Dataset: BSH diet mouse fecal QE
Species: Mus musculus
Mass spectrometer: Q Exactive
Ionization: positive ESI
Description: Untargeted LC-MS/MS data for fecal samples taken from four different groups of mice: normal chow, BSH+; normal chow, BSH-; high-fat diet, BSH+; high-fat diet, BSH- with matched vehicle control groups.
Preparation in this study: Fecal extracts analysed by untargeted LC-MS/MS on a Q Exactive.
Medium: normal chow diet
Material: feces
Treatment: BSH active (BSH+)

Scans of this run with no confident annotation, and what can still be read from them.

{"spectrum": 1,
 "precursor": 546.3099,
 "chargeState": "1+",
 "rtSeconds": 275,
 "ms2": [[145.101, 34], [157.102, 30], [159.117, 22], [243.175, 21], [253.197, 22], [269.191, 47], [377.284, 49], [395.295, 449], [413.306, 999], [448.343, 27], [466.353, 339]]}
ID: Best ion formula, uncertain: C27H48NO8S+.

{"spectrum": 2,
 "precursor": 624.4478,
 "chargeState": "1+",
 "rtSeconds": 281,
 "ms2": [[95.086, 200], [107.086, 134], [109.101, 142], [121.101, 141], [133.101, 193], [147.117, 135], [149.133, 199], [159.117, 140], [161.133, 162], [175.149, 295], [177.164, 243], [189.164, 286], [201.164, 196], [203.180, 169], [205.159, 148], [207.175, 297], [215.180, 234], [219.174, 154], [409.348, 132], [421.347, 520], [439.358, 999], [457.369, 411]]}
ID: Ion C35H62NO8+, likely [M+NH4]+ of C35H58O8; structure open. Class: Prenol lipids. Confidence 0.98.
Chance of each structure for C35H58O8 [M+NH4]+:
  CC1(C)CC2C3=CCC4C5(C)CCC(O)C(C)(CO)C5CCC4(C)C3(C)CCC2(C)C(OC2OCC(O)C(O)C2O)C1O, p=0.13
  CC1(C)CC2C3=CCC4C5(C)CCC(O)C(C)(CO)C5CCC4(C)C3(C)CCC2(C)C(O)C1OC1OCC(O)C(O)C1O, p=0.05
  something else, p=0.82
Annotated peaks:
  m/z 95.086 C7H11+
  m/z 107.086 C8H11+
  m/z 109.101 C8H13+
  m/z 121.101 C9H13+
  m/z 133.101 C10H13+
  m/z 147.117 C11H15+
  m/z 149.133 C11H17+
  m/z 159.117 C12H15+
  m/z 161.133 C12H17+
  m/z 175.149 C13H19+
  m/z 177.164 C13H21+
  m/z 189.164 C14H21+
  m/z 201.164 C15H21+
  m/z 203.180 C15H23+
  m/z 205.159 C14H21O+
  m/z 207.175 C14H23O+
  m/z 215.180 C16H23+
  m/z 219.174 C15H23O+
  m/z 457.369 C30H49O3+

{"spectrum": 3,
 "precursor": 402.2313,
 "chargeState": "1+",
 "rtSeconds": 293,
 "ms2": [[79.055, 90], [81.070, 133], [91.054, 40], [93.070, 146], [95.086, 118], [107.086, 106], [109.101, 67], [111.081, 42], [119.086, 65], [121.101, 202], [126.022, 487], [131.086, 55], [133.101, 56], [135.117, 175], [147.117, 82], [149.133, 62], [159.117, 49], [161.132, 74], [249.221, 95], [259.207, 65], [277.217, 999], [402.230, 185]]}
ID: Tentatively the lipid FA 18:3;O amide of taurine (C20H35NO5S, [M+H]+). Confidence 0.61.
Annotated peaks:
  m/z 79.055 C6H7+
  m/z 81.070 C6H9+
  m/z 91.054 C7H7+
  m/z 93.070 C7H9+
  m/z 95.086 C7H11+
  m/z 107.086 C8H11+
  m/z 109.101 C8H13+
  m/z 111.081 C7H11O+
  m/z 119.086 C9H11+
  m/z 121.101 C9H13+
  m/z 126.022 C2H8NO3S+
  m/z 131.086 C10H11+
  m/z 133.101 C10H13+
  m/z 135.117 C10H15+
  m/z 147.117 C11H15+
  m/z 149.133 C11H17+
  m/z 159.117 C12H15+
  m/z 161.132 C12H17+
  m/z 249.221 C17H29O+
  m/z 259.207 C18H27O+
  m/z 277.217 C18H29O2+
  m/z 402.230 C20H36NO5S+ (precursor)

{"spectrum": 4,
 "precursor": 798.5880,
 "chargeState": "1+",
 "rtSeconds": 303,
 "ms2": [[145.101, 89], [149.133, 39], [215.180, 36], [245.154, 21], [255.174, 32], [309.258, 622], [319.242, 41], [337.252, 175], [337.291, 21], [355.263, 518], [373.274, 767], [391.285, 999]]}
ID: Likely 12-Ketolithocholic acid, CC(CCC(=O)O)C1CCC2C3CCC4CC(O)CCC4(C)C3CC(=O)C12C or a close isomer (C24H38O4, [2M+NH4]+). Class: Steroids and steroid derivatives. Another ion of the same compound would help confirm this. Confidence 0.78.
Annotated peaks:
  m/z 145.101 C11H13+
  m/z 309.258 C23H33+
  m/z 319.242 C24H31+
  m/z 337.252 C24H33O+
  m/z 355.263 C24H35O2+
  m/z 373.274 C24H37O3+
  m/z 391.285 C24H39O4+

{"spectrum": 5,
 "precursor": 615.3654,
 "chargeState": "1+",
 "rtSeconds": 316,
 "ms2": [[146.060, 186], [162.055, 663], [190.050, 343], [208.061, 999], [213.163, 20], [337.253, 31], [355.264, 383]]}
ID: Best ion formula, uncertain: C34H51N2O8+. Class: Steroids and steroid derivatives. Confidence 0.65.
Annotated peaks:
  m/z 146.060 C9H8NO+
  m/z 162.055 C9H8NO2+
  m/z 190.050 C10H8NO3+
  m/z 208.061 C10H10NO4+
  m/z 355.264 C24H35O2+

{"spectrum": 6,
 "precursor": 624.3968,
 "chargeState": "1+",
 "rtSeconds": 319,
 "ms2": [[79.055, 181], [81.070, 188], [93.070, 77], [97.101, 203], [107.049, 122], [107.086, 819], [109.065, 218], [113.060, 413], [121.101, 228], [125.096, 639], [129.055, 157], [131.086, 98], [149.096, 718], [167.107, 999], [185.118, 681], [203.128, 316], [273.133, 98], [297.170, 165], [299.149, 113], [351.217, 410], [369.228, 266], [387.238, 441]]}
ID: Best ion formula, uncertain: C30H58NO12+. Another ion of the same compound would help confirm this. Confidence 0.75.
Annotated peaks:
  m/z 79.055 C6H7+
  m/z 81.070 C6H9+
  m/z 93.070 C7H9+
  m/z 97.101 C7H13+
  m/z 107.049 C7H7O+
  m/z 107.086 C8H11+
  m/z 109.065 C7H9O+
  m/z 113.060 C6H9O2+
  m/z 121.101 C9H13+
  m/z 125.096 C8H13O+
  m/z 129.055 C6H9O3+
  m/z 131.086 C10H11+
  m/z 149.096 C10H13O+
  m/z 167.107 C10H15O2+
  m/z 185.118 C10H17O3+
  m/z 203.128 C10H19O4+
  m/z 273.133 C13H21O6+
  m/z 297.170 C16H25O5+
  m/z 299.149 C15H23O6+
  m/z 387.238 C20H35O7+

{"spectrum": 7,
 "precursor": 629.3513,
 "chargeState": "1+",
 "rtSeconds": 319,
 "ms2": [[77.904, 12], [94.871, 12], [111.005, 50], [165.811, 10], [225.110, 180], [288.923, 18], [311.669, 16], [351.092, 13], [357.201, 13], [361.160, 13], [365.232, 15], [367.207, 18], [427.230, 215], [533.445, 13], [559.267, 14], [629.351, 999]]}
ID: Best ion formula, uncertain: C30H54NaO12+. Confidence 0.76.
Annotated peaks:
  m/z 111.005 C3H4NaO3+
  m/z 225.110 C10H18NaO4+
  m/z 351.092 C13H19O11+
  m/z 365.232 C21H33O5+
  m/z 427.230 C20H36NaO8+
  m/z 629.351 C30H54NaO12+ (precursor)

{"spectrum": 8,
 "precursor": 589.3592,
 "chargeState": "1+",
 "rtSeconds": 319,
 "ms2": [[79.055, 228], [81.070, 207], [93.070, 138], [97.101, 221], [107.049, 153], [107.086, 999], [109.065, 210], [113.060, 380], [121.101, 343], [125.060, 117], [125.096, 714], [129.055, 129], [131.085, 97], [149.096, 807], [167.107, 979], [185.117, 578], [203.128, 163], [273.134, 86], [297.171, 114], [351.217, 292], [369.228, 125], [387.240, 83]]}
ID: Formula candidates: C30H53O11+ 0.82. Under C30H53O11+: fragment formulas: 369.228 C20H33O6+, 351.217 C20H31O5+, 273.134 C13H21O6+, 203.128 C10H19O4+, 185.117 C10H17O3+, 167.107 C10H15O2+, 149.096 C10H13O+, 131.085 C10H11+, 129.055 C6H9O3+, 125.096 C8H13O+, 125.060 C7H9O2+, 121.101 C9H13+, 113.060 C6H9O2+, 109.065 C7H9O+, 107.086 C8H11+, 107.049 C7H7O+, 97.101 C7H13+, 93.070 C7H9+, 81.070 C6H9+, 79.055 C6H7+. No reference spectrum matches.

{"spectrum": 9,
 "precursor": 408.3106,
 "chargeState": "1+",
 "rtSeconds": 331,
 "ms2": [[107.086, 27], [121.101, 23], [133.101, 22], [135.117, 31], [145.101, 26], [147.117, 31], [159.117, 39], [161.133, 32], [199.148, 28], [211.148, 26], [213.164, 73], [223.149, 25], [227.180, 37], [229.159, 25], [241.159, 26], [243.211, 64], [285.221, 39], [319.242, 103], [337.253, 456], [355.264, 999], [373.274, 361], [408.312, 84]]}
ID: Likely 7alpha-hydroxy-3-oxo-5beta-cholan-24-oate, CC(CCC(=O)O)C1CCC2C3C(O)CC4CC(=O)CCC4(C)C3CCC12C or a close isomer (C24H38O4, [M+NH4]+). Class: Steroids and steroid derivatives. Confidence 0.82.
Chance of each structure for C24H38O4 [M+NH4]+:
  12alpha-hydroxy-3-oxo-5beta-cholan-24-oate, CC(CCC(=O)O)C1CCC2C3CCC4CC(=O)CCC4(C)C3CC(O)C12C, p=0.28
  7alpha-hydroxy-3-oxo-5beta-cholan-24-oate, CC(CCC(=O)O)C1CCC2C3C(O)CC4CC(=O)CCC4(C)C3CCC12C, p=0.21
  CC(CCC(=O)O)C1CCC2C3CC(=O)C4CC(O)CCC4(C)C3CCC12C, p=0.03
  something else, p=0.48
Annotated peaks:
  m/z 213.164 C16H21+
  m/z 243.211 C18H27+
  m/z 319.242 C24H31+
  m/z 337.253 C24H33O+
  m/z 355.264 C24H35O2+
  m/z 373.274 C24H37O3+
  m/z 408.312 C24H42NO4+ (precursor)

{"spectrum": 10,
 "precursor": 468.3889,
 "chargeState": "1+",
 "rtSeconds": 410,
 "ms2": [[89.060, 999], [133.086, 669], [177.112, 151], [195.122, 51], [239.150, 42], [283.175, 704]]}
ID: Ion C24H54NO7+, likely [M+NH4]+ of C24H50O7; structure open. Confidence 0.84.
Chance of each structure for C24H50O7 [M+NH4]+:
  Hexaethylene glycol monododecyl ether, CCCCCCCCCCCCOCCOCCOCCOCCOCCOCCO, p=0.38
  CCCCCCCCCCC(C)OCCOCCOCCOCCOCCOCCO (in silico), p=0.05
  something else, p=0.57
Annotated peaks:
  m/z 195.122 C8H19O5+
  m/z 283.175 C12H27O7+

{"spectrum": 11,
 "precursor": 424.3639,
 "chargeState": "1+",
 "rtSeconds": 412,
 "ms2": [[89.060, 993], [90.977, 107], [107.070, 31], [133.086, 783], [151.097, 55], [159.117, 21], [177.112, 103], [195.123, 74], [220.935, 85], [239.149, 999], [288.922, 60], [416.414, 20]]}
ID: Likely Laureth-5, CCCCCCCCCCCCOCCOCCOCCOCCOCCO or a close isomer (C22H46O6, [M+NH4]+). Confidence 0.78.
Chance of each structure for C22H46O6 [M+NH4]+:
  Laureth-5, CCCCCCCCCCCCOCCOCCOCCOCCOCCO, p=0.49
  CCCCCCCCCCC(C)OCCOCCOCCOCCOCCO, p=0.17
  CCCCCCCCCC(CC)OCCOCCOCCOCCOCCO, p=0.09
  CCCCCCCC(CCCC)OCCOCCOCCOCCOCCO, p=0.04
  something else, p=0.21
Annotated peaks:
  m/z 151.097 C6H15O4+
  m/z 195.123 C8H19O5+
  m/z 239.149 C10H23O6+

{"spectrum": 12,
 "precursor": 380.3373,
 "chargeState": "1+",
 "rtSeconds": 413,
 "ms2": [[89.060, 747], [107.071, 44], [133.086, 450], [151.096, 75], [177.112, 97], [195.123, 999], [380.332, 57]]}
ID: [M+NH4]+ of C20H42O5; a weak lead is 3,6,9,12-Tetraoxatetracosan-1-ol, CCCCCCCCCCCCOCCOCCOCCOCCO or something close to it. Class: Organooxygen compounds. Confidence 0.69.
Chance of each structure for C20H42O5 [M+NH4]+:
  3,6,9,12-Tetraoxatetracosan-1-ol, CCCCCCCCCCCCOCCOCCOCCOCCO, p=0.69
  2-[2-[2-(2-dodecan-2-yloxyethoxy)ethoxy]ethoxy]ethanol, CCCCCCCCCCC(C)OCCOCCOCCOCCO, p=0.09
  2-[2-[2-(2-dodecan-3-yloxyethoxy)ethoxy]ethoxy]ethanol, CCCCCCCCCC(CC)OCCOCCOCCOCCO, p=0.06
  something else, p=0.16
Annotated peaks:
  m/z 107.071 C4H11O3+
  m/z 151.096 C6H15O4+
  m/z 195.123 C8H19O5+

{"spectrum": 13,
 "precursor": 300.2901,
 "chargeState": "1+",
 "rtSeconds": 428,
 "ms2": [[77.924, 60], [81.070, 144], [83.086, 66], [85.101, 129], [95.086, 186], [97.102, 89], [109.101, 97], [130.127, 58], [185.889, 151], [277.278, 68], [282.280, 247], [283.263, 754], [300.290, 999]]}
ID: Likely Palmitoylethanolamide, CCCCCCCCCCCCCCCC(=O)NCCO or a close isomer (C18H37NO2, [M+H]+). Class: Organonitrogen compounds. Confidence 0.75.
Chance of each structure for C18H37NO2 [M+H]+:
  Palmitoylethanolamide, CCCCCCCCCCCCCCCC(=O)NCCO, p=0.75
  2-aminoethyl hexadecanoate, CCCCCCCCCCCCCCCC(=O)OCCN, p=0.04
  something else, p=0.21
Annotated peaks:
  m/z 81.070 C6H9+
  m/z 83.086 C6H11+
  m/z 85.101 C6H13+
  m/z 95.086 C7H11+
  m/z 97.102 C7H13+
  m/z 109.101 C8H13+
  m/z 282.280 C18H36NO+
  m/z 283.263 C18H35O2+
  m/z 300.290 C18H38NO2+ (precursor)

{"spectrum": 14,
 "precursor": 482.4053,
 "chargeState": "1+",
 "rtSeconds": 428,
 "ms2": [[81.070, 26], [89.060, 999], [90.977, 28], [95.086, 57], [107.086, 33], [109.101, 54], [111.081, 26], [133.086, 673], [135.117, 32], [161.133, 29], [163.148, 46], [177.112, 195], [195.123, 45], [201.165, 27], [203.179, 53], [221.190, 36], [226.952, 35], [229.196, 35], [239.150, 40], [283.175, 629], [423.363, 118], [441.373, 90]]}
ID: Ion C25H56NO7+, likely [M+NH4]+ of C25H52O7; structure open. Class: Organooxygen compounds. Confidence 0.85.
Chance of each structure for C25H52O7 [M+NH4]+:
  CCCCCCCCCCCCCOCCOCCOCCOCCOCCOCCO, p=0.27
  CCCCCCCCCCCC(C)OCCOCCOCCOCCOCCOCCO (in silico), p=0.08
  something else, p=0.65
Annotated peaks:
  m/z 95.086 C7H11+
  m/z 109.101 C8H13+
  m/z 163.148 C12H19+
  m/z 195.123 C8H19O5+
  m/z 203.179 C15H23+
  m/z 283.175 C12H27O7+

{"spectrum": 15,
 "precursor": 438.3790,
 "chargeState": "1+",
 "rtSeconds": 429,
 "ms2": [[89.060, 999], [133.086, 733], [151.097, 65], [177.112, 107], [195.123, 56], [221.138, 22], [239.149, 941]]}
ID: Ion C23H52NO6+, likely [M+NH4]+ of C23H48O6; structure open. Class: Organooxygen compounds. Confidence 0.89.
Chance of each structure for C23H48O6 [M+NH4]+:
  2-[2-[2-[2-(2-tridecoxyethoxy)ethoxy]ethoxy]ethoxy]ethanol, CCCCCCCCCCCCCOCCOCCOCCOCCOCCO, p=0.20
  CCCCCCCCCCCC(C)OCCOCCOCCOCCOCCO (in silico), p=0.11
  something else, p=0.69
Annotated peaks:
  m/z 151.097 C6H15O4+
  m/z 195.123 C8H19O5+
  m/z 239.149 C10H23O6+
